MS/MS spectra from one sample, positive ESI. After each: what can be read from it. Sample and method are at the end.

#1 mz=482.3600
• 85.099 136
• 104.108 198 = C5H14NO+
• 184.076 131
• 339.282 156
• 341.307 1000 = C21H41O3+
• 342.305 205
• 465.383 149
• 466.381 122
• 480.322 209
• 482.357 455
A weak lead: LPC O-16:0, C24H52NO6P, [M+H]+. A better scan would help confirm this. Confidence 0.61. Elutes at 6.5 min.

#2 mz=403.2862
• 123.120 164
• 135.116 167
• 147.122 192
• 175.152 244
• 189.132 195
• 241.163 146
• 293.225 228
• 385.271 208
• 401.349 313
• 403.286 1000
Ion formula probably C25H39O4+. Elutes at 6.6 min.

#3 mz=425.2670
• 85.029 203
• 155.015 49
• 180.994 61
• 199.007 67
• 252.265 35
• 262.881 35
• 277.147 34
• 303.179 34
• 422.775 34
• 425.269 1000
Ion formula probably C25H38NaO4+. This ion alone may not settle the call. Elutes at 6.6 min.

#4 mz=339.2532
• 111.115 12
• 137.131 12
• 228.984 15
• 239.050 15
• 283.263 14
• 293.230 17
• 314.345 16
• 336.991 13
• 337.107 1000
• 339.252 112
Ion formula probably C20H35O4+. A better scan would help confirm this. Much of the strong signal is not assigned to this ion. Elutes at 6.6 min.

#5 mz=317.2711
• 83.086 147 = C6H11+
• 85.102 198 = C6H13+
• 95.087 230 = C7H11+
• 113.134 144 = C8H17+
• 123.121 201
• 149.062 1000
• 150.062 265
• 207.214 153
• 225.222 598 = C15H29O+ (C3H8O3 lost)
• 299.259 789 = C18H35O3+ (H2O lost)
The ion is C18H37O4+. Confidence 0.99. Elutes at 6.6 min.

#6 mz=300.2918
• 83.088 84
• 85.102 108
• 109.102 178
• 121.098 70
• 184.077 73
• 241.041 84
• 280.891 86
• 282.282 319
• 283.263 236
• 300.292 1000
[M+H]+ of C18H37NO2; a weak lead is Palmitoylethanolamide, CCCCCCCCCCCCCCCC(=O)NCCO or something close to it. Elutes at 6.6 min.

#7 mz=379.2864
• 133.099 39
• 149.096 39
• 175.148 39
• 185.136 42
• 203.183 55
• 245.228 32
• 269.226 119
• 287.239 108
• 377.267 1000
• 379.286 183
The ion is C23H39O4+. A better scan would help confirm this. Elutes at 6.6 min.

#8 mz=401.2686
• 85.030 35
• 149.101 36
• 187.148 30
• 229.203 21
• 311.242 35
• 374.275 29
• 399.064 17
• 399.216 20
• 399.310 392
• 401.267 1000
The ion is C23H38NaO4+. This ion alone may not settle the call. Elutes at 6.6 min.

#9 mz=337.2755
• 81.070 54 = C6H9+
• 83.086 34 = C6H11+
• 93.071 19 = C7H9+
• 95.086 51 = C7H11+
• 97.103 25 = C7H13+
• 109.102 29 = C8H13+
• 121.102 17 = C9H13+
• 123.118 15 = C9H15+
• 263.240 20 = C18H31O+ (C3H6O2 lost)
• 337.275 1000 = precursor
A weak lead: MG 18:2, C21H38O4, [M+H-H2O]+. Confidence 0.58. Elutes at 6.6 min.

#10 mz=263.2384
• 81.069 258 = C6H9+
• 83.089 79
• 95.086 175 = C7H11+
• 109.102 161 = C8H13+
• 123.119 73
• 137.135 83
• 163.154 64
• 165.166 86 = C12H21+ (C6H10O lost)
• 245.228 266 = C18H29+ (H2O lost)
• 263.240 1000 = precursor
Likely formula C18H30O ([M+H]+, ion C18H31O+). A better scan would help confirm this. Confidence 0.74. Elutes at 6.7 min.

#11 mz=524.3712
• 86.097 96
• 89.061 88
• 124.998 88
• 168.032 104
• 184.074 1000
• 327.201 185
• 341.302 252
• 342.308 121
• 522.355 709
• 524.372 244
The ion is C26H55NO7P+. A better scan would help confirm this. Elutes at 6.7 min.

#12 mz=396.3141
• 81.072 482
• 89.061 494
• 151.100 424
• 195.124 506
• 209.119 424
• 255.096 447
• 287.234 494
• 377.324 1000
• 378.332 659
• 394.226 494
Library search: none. Formula: undetermined. Low-mass fragments fit 89.061 C4H9O2+. Often a marker: 89.061 (polyethylene glycol unit); isomers are possible. Elutes at 6.7 min.

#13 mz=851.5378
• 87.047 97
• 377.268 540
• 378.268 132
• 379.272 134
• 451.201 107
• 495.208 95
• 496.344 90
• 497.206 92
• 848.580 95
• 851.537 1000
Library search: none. Formula: undetermined. Elutes at 6.7 min.

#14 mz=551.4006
• 131.003 47
• 149.012 54 = C3H6N2O3P+
• 206.128 96
• 243.143 54
• 337.207 252
• 338.216 52
• 374.261 1000
• 374.763 362
• 375.268 145
• 551.402 48 = precursor
Ion formula probably C31H56N2O4P+. This ion alone may not settle the call. Confidence 0.73. Elutes at 6.7 min.

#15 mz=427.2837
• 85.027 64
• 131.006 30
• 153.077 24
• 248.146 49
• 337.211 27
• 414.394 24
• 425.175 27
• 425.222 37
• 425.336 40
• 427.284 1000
Ion formula probably C25H40NaO4+. A better scan would help confirm this. Elutes at 6.8 min.

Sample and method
Organism: Homo sapiens
MS platform: impact
Preparation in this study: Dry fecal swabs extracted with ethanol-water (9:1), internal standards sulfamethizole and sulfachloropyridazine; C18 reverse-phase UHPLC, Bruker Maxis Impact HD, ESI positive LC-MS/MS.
This injection: clinical group: healthy; extract: ethanol-water (9:1); material: feces; time: day 6; method: C18 reverse phase, ESI positive, Maxis Impact HD
Study: Malawi Legume Study
